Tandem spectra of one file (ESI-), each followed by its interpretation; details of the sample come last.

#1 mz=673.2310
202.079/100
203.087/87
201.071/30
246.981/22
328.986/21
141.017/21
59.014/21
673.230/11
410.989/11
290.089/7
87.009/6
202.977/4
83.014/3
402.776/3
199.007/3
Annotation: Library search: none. Formula candidates: C23H41ClF3N4O13- (92% of fragment height). If right, neutral C23H41F3N4O13, [M+Cl]-. Fragments with one fitting formula: 87.009 C3H3O3-, 59.014 C2H3O2-. The spectrum may be mixed. RT 4.8 min. Collision energy 40.

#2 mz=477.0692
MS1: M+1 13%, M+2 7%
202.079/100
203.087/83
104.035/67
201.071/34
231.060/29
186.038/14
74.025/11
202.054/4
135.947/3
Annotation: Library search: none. No formula scored well. Fragments with one fitting formula: 104.035 C3H6NO3-, 74.025 C2H4NO2-. RT 4.7 min. Collision energy 40.

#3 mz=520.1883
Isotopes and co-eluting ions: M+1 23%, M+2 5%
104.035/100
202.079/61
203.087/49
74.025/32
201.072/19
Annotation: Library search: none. Formula candidates: C28H27FN3O6- (100% of fragment height). Fragments with one fitting formula: 104.035 C3H6NO3-, 74.025 C2H4NO2-. Commonly read as 74.025 (glycinate), though other structures fit. RT 4.7 min. Collision energy 40.

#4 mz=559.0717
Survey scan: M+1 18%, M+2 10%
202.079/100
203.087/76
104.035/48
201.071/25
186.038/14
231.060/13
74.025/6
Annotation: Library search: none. No formula scored well. Fragments with one fitting formula: 104.035 C3H6NO3-, 74.025 C2H4NO2-. RT 4.7 min. Collision energy 40.

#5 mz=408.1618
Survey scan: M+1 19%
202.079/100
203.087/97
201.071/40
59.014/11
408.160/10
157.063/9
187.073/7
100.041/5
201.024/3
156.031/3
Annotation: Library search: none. No formula scored well. Fragments with one fitting formula: 100.041 C4H6NO2-, 59.014 C2H3O2-. RT 4.8 min. Collision energy 40.

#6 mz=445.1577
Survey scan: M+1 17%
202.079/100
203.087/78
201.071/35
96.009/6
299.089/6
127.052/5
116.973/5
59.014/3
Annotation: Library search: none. Formula candidates: C17H25N4O10- (83% of fragment height). If right, neutral C17H26N4O10, [M-H]-. Fragments with one fitting formula: 127.052 C5H7N2O2-, 96.009 C4H2NO2-. RT 4.9 min. Collision energy 40.

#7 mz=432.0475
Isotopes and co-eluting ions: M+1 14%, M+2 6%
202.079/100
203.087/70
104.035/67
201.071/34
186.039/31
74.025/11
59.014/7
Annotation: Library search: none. No formula scored well. Fragments with one fitting formula: 104.035 C3H6NO3-, 74.025 C2H4NO2-, 59.014 C2H3O2-. RT 4.7 min. Collision energy 40.

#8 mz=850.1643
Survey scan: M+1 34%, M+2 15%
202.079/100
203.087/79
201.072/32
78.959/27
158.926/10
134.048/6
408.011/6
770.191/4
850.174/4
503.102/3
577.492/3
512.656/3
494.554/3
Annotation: Tentatively pentanoyl-CoA, CCCCC(=O)SCCNC(=O)CCNC(=O)C(O)C(C)(C)COP(=O)(O)OP(=O)(O)OCC1OC(n2cnc3c(N)ncnc32)C(O)C1OP(=O)(O)O or a related isomer (C26H44N7O17P3S, [M-H]-). Class: Fatty Acyls. RT 4.7 min. Collision energy 40.
Chance of each structure for C26H44N7O17P3S [M-H]-: methylbutanoyl-CoA, CCC(C)C(=O)SCCNC(=O)CCNC(=O)C(O)C(C)(C)COP(=O)(O)OP(=O)(O)OCC1OC(n2cnc3c(N)ncnc32)C(O)C1OP(=O)(O)O, p=0.18 | pentanoyl-CoA, CCCCC(=O)SCCNC(=O)CCNC(=O)C(O)C(C)(C)COP(=O)(O)OP(=O)(O)OCC1OC(n2cnc3c(N)ncnc32)C(O)C1OP(=O)(O)O, p=0.10 | Pivalyl-Coenzyme A, CC(C)(C)C(=O)SCCNC(=O)CCNC(=O)C(O)C(C)(C)COP(=O)(O)OP(=O)(O)OCC1OC(n2cnc3c(N)ncnc32)C(O)C1OP(=O)(O)O, p=0.03 | isovaleryl-coenzyme A, CC(C)CC(=O)SCCNC(=O)CCNC(=O)C(O)C(C)(C)COP(=O)(O)OP(=O)(O)OCC1OC(n2cnc3c(N)ncnc32)C(O)C1OP(=O)(O)O, p=0.03 | none of these, p=0.66

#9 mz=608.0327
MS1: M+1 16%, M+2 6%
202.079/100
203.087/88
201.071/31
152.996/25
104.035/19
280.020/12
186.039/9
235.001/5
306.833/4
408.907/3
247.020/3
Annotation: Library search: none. Formula candidates: C17H23NO19PS- (93% of fragment height). Fragments with one fitting formula: 104.035 C3H6NO3-. RT 4.7 min. Collision energy 40.

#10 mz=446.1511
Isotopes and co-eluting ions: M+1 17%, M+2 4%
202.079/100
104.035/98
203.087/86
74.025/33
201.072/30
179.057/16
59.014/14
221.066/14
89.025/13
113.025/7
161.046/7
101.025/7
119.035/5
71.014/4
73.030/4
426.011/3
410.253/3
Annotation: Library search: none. No formula scored well. Fragments with one fitting formula: 113.025 C5H5O3-, 104.035 C3H6NO3-, 89.025 C3H5O3-, 74.025 C2H4NO2-, 59.014 C2H3O2-. Commonly read as 74.025 (glycinate), though other structures fit. RT 4.7 min. Collision energy 40.

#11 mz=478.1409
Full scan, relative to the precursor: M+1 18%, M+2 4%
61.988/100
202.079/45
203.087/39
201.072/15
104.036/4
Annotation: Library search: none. Formula candidates: C28H20N3O5- (96% of fragment height). RT 4.7 min. Collision energy 40.

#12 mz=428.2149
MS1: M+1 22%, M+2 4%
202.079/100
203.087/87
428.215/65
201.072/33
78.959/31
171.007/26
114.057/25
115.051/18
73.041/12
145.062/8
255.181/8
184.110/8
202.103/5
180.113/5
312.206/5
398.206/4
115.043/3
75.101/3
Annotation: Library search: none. No formula scored well. Fragments with one fitting formula: 145.062 C5H9N2O3-, 115.051 C4H7N2O2-, 114.057 C5H8NO2-, 73.041 C2H5N2O-. RT 4.7 min. Collision energy 40.

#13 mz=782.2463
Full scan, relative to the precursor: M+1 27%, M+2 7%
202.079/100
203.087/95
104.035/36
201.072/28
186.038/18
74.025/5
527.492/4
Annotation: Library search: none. No formula scored well. Fragments with one fitting formula: 104.035 C3H6NO3-, 74.025 C2H4NO2-. RT 4.7 min. Collision energy 40.

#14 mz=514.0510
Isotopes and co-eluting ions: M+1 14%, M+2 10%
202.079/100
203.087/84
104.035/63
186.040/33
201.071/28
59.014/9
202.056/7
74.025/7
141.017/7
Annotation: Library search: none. No formula scored well. Fragments with one fitting formula: 104.035 C3H6NO3-, 74.025 C2H4NO2-, 59.014 C2H3O2-. RT 4.7 min. Collision energy 40.

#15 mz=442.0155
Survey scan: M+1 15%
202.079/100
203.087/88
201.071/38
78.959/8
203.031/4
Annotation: Reads as copper adduct ion (CuC14H19O12-). RT 4.6 min. Collision energy 50.

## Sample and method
Mass spectrometer: Thermo Orbitrap Exploris 120
Run type: pooled QC
Sample metadata: material: Tumor cells; chromatography: HILIC; Atlantis Premier BEH Z-HILIC Column (2.1 × 100 mm, 1.7 μm)
Project: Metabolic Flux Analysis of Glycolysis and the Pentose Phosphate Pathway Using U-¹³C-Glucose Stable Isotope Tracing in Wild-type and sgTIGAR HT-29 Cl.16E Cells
